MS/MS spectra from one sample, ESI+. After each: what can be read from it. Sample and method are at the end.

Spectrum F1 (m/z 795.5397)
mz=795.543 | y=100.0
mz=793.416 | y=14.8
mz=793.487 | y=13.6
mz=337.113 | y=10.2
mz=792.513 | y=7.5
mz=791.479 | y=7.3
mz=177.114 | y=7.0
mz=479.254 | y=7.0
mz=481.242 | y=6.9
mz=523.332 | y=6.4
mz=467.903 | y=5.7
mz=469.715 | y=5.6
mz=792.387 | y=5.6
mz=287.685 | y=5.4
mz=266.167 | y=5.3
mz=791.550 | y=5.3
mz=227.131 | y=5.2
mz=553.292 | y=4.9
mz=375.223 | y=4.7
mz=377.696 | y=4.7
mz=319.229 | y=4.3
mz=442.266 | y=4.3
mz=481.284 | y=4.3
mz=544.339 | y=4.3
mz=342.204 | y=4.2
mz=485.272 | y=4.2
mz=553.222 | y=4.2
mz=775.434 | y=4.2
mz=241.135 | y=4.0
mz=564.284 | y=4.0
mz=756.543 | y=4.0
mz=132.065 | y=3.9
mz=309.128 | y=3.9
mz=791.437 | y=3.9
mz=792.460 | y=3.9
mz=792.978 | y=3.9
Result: Best ion formula, uncertain: C39H80NaO14+. Another ion of the same compound would help confirm this. RT = 4.4 min

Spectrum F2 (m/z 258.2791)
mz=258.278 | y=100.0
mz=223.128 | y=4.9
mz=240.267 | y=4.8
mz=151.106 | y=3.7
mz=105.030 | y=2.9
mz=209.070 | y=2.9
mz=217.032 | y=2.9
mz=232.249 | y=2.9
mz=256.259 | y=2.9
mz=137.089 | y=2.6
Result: Best ion formula, uncertain: C16H36NO+. This scan alone may not settle the call. RT = 4.5 min

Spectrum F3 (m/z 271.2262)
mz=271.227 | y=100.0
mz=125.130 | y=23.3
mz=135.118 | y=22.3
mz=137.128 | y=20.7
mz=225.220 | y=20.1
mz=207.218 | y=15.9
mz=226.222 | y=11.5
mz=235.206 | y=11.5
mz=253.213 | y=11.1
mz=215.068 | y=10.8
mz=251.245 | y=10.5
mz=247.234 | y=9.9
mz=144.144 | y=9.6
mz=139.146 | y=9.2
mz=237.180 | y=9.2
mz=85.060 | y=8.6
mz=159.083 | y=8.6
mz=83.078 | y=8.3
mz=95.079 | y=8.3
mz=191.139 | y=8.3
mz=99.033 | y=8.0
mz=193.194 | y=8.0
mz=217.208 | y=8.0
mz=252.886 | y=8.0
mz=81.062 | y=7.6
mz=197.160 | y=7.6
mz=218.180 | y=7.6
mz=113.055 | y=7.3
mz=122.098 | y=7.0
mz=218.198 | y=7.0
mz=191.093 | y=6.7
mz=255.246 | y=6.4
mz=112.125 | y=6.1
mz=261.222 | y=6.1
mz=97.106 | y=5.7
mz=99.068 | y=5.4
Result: Best ion formula, uncertain: C16H31O3+. RT = 4.5 min

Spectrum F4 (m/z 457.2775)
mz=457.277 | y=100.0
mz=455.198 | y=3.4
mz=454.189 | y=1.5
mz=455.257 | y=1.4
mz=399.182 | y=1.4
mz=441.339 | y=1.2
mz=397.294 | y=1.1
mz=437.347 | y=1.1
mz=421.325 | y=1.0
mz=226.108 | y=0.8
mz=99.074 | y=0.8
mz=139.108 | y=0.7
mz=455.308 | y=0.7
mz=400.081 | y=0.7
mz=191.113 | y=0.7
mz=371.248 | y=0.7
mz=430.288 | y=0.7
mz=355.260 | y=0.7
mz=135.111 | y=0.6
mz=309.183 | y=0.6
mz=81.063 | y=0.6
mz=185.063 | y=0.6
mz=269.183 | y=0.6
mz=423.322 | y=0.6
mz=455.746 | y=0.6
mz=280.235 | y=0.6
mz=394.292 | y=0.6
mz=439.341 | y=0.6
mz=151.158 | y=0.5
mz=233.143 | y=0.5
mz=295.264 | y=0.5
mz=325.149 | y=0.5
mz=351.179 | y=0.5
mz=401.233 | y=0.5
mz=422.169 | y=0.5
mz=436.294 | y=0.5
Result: Ion formula C22H42NaO8+; adduct and structure open. Another ion of the same compound would help confirm this. RT = 4.5 min

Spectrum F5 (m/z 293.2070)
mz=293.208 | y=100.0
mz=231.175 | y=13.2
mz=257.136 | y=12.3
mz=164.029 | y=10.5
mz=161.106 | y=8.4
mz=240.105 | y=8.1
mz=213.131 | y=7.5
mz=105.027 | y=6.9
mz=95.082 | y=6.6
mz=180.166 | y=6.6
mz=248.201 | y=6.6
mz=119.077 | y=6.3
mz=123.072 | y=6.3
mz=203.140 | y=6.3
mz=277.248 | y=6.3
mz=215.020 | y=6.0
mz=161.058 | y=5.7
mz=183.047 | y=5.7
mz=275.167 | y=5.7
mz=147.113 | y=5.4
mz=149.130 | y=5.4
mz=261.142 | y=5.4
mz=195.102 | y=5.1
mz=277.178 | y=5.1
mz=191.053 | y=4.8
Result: Best ion formula, uncertain: C16H30NaO3+. Another ion of the same compound would help confirm this. RT = 4.5 min

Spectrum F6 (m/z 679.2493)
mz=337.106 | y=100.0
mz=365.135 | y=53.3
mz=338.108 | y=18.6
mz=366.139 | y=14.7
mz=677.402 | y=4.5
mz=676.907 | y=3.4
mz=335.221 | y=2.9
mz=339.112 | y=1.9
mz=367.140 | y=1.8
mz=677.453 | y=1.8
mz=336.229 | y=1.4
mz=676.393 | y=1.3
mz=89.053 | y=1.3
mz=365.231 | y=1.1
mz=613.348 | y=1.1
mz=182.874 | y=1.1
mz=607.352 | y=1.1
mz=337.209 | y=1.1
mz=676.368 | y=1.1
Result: Best ion formula, uncertain: C38H40NaO10+. Another ion of the same compound would help confirm this. (p = 0.55). RT = 4.5 min

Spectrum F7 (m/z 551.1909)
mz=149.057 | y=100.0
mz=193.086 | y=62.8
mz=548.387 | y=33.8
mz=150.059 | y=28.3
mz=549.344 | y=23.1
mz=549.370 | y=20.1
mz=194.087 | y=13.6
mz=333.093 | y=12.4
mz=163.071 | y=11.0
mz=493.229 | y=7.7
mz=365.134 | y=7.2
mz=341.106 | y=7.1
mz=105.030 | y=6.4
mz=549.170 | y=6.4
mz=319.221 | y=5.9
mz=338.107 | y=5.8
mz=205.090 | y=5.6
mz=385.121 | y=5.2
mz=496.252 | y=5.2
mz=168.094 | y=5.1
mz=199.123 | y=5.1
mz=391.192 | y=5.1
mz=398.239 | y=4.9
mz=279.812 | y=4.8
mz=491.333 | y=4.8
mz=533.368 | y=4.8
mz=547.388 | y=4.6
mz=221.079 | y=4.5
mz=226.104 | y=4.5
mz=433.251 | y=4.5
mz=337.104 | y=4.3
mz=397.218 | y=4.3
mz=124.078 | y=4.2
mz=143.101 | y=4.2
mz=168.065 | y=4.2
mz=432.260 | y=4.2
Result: Ion formula C30H31O10+; adduct and structure open. This scan alone may not settle the call. Much of the strong signal is not assigned to this ion. RT = 4.5 min

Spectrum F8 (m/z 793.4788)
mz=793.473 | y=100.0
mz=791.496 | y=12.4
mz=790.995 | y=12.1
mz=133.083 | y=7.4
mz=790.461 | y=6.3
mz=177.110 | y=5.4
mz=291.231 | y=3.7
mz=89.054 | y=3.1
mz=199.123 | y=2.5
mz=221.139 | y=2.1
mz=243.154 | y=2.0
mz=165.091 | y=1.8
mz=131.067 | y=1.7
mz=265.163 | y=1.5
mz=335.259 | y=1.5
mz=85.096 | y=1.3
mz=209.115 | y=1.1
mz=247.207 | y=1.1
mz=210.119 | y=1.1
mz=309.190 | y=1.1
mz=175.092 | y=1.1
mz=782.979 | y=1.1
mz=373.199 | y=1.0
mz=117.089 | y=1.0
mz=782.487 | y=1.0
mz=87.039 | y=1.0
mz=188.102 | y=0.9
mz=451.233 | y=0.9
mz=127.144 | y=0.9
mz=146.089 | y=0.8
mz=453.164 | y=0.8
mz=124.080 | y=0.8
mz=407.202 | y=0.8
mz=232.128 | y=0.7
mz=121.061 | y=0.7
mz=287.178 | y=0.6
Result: Best ion formula, uncertain: C36H73O18+. RT = 4.6 min

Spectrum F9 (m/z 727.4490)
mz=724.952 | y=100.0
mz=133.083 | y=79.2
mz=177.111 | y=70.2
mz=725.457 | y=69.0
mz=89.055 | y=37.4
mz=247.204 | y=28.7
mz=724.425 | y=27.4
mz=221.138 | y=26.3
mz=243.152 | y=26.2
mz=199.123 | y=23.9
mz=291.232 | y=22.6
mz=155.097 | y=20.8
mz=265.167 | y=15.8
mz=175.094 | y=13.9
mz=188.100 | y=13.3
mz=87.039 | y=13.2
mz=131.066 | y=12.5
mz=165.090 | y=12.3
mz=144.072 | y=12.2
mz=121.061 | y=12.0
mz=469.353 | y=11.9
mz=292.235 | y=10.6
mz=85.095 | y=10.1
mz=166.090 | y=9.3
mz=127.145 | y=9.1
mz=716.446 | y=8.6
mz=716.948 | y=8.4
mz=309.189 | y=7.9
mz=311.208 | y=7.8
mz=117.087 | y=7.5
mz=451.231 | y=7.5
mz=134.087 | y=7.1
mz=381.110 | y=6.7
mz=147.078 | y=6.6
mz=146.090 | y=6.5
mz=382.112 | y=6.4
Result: Low-mass fragments fit 146.090 C5H12N3O2+. No confident formula. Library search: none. RT = 4.6 min

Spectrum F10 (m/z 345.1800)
mz=345.181 | y=100.0 | label=precursor
mz=163.073 | y=29.9 | label=C10H11O2+ (C9H14N2O2 lost)
mz=105.029 | y=9.4 | label=C2H5N2O3+
mz=289.118 | y=8.3 | label=C15H17N2O4+ (C4H8 lost)
mz=233.058 | y=4.5
mz=343.225 | y=4.2
mz=164.076 | y=4.1
mz=282.280 | y=3.6
mz=327.171 | y=3.3 | label=C19H23N2O3+ (H2O lost)
mz=309.158 | y=2.7 | label=C19H21N2O2+ (2 H2O lost)
mz=238.283 | y=2.4
mz=324.165 | y=2.4
mz=234.062 | y=2.2
mz=309.223 | y=2.1
mz=249.256 | y=2.0
mz=204.072 | y=1.9
mz=240.231 | y=1.9
mz=307.096 | y=1.9
mz=149.082 | y=1.8 | label=C6H13O4+ (C13H12N2 lost)
mz=153.087 | y=1.8 | label=C4H13N2O4+ (C15H12 lost)
mz=261.110 | y=1.8 | label=C15H17O4+ (C4H8N2 lost)
mz=187.142 | y=1.8 | label=C9H19N2O2+ (C10H6O2 lost)
mz=198.078 | y=1.7
mz=147.028 | y=1.6
mz=181.061 | y=1.6 | label=C8H9N2O3+ (C11H16O lost)
mz=188.110 | y=1.6
mz=197.083 | y=1.6
mz=241.237 | y=1.6
mz=328.268 | y=1.6
mz=309.200 | y=1.5
mz=327.204 | y=1.5
mz=293.203 | y=1.5
mz=300.297 | y=1.5
mz=325.177 | y=1.5
mz=327.087 | y=1.5
mz=341.799 | y=1.5
Result: Best ion formula, uncertain: C19H25N2O4+. (p = 0.55). RT = 4.4 min

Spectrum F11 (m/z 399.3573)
mz=296.295 | y=100.0 | label=C19H38NO+ (C4H9NO2 lost)
mz=297.295 | y=20.3
mz=399.353 | y=13.6 | label=precursor
mz=298.298 | y=5.5
mz=210.933 | y=5.3
mz=379.312 | y=5.2
mz=397.161 | y=5.1
mz=211.134 | y=4.6
mz=294.194 | y=4.1
mz=397.321 | y=3.8
mz=233.121 | y=3.6
mz=239.085 | y=3.5
mz=295.840 | y=3.5
mz=380.704 | y=3.5
mz=105.030 | y=3.4
mz=149.098 | y=3.4
mz=151.041 | y=3.4
mz=295.996 | y=3.4
mz=225.024 | y=3.3
mz=254.249 | y=3.3
mz=380.236 | y=3.3
mz=118.998 | y=3.2
mz=128.078 | y=3.2
mz=327.178 | y=3.2
mz=133.960 | y=3.0
mz=157.069 | y=2.9
mz=249.181 | y=2.9
mz=357.149 | y=2.9
mz=257.101 | y=2.7
mz=274.106 | y=2.7
mz=375.160 | y=2.7
mz=217.088 | y=2.6
mz=296.787 | y=2.6
mz=329.197 | y=2.6
mz=356.999 | y=2.6
mz=97.097 | y=2.5
Result: [M+H]+ of C23H46N2O3; probably pendecamaine, CCCCCCCCCCCCCCCC(=O)NCCC[N+](C)(C)CC(=O)[O-] or a near isomer. This scan alone may not settle the call. (p = 0.76). RT = 4.4 min.
Possible structures for C23H46N2O3 [M+H]+ (probability): pendecamaine, CCCCCCCCCCCCCCCC(=O)NCCC[N+](C)(C)CC(=O)[O-], p=76%; none of these, p=24%

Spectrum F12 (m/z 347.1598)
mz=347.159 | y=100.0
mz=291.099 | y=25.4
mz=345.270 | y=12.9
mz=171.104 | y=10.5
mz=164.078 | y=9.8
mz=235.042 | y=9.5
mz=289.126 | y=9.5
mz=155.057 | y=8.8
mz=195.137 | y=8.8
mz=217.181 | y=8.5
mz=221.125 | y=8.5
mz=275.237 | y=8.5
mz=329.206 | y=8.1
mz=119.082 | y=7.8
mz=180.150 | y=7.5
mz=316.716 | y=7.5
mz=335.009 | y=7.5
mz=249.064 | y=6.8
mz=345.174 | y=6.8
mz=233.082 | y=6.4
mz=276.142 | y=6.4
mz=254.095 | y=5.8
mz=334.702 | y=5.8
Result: Best ion formula, uncertain: C14H29NaO6P+. This scan alone may not settle the call. RT = 4.4 min

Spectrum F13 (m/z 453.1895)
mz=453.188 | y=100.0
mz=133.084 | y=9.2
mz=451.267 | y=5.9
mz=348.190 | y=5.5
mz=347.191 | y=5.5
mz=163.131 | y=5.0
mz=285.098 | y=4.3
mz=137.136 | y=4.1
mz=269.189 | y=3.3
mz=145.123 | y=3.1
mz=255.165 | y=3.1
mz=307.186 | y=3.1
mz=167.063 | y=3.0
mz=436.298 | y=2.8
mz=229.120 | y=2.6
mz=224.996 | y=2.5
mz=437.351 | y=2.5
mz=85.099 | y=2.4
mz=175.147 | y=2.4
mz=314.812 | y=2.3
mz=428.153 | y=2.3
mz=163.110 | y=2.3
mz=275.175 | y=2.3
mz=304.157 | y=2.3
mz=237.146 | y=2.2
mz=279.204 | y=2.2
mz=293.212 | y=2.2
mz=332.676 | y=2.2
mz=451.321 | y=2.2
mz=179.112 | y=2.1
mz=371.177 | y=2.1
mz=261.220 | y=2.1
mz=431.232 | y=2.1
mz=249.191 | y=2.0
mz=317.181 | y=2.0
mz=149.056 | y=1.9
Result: Low-mass fragments fit 163.131 C8H19O3+, 145.123 C8H17O2+. No confident formula. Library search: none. RT = 4.5 min

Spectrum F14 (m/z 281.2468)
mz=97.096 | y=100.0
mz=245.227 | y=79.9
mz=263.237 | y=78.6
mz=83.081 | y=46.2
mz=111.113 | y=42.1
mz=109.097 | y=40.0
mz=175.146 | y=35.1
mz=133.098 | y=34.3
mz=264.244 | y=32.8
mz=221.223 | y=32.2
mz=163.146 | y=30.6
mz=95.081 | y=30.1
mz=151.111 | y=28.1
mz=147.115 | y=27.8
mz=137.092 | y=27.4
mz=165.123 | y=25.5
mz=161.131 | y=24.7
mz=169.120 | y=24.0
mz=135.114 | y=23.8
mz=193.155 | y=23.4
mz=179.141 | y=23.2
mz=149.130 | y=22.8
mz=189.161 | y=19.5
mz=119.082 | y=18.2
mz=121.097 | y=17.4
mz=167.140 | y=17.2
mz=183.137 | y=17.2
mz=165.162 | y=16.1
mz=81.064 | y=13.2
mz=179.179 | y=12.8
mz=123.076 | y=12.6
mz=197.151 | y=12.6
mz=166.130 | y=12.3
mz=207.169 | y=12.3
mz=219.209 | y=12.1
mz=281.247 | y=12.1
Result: Ion formula C18H33O2+; adduct and structure open. This scan alone may not settle the call. Much of the strong signal is not assigned to this ion. RT = 4.5 min

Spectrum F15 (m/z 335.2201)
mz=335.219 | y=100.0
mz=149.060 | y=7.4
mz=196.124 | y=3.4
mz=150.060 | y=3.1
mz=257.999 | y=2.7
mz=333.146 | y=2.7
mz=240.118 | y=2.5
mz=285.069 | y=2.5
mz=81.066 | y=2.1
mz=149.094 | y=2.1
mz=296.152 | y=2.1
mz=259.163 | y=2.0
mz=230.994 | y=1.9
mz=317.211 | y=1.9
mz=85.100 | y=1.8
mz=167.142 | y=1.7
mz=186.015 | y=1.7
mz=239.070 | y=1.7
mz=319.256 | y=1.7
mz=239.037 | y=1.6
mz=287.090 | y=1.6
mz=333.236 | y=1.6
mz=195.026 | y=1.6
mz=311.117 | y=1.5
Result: Neutral losses: H2O to 317.211. Low-mass fragments fit 85.100 C6H13+. No confident formula. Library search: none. RT = 4.5 min

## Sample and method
Source: Homo sapiens
Instrument: maXis
Study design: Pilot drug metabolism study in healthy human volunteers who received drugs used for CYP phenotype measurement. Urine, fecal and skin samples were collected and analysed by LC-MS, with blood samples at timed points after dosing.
This injection: material: skin; clinical group: healthy
Project: DrugMetabolism
